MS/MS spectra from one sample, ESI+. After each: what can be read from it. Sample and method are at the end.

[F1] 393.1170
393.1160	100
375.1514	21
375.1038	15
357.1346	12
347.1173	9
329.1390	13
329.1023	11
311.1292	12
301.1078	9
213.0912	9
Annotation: Tentative composition C19H21O9+. May be an in-source fragment. Elutes at 3.7 min.

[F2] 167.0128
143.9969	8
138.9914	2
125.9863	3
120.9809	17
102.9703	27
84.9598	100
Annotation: Likely inorganic or metal-containing ion. (p = 0.80). Elutes at 3.7 min.

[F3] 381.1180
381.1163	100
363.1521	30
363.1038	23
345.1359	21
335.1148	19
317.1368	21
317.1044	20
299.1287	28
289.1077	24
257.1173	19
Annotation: Tentative composition C18H21O9+. (p = 0.58). Elutes at 3.7 min.
Peak assignments: 381.1163 precursor; 289.1077 C16H17O5+ (loss of C2H4O4); 257.1173 C16H17O3+

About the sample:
Source given for the study: environmental samples
Instrument: Q Exactive
Study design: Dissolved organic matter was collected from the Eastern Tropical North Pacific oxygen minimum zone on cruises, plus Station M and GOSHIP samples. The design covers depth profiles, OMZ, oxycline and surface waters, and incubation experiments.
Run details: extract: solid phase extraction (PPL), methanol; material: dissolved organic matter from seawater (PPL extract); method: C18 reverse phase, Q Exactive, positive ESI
Project: Lab ETNP 2017 and 2018
Keywords: DOM, marine metabolomes
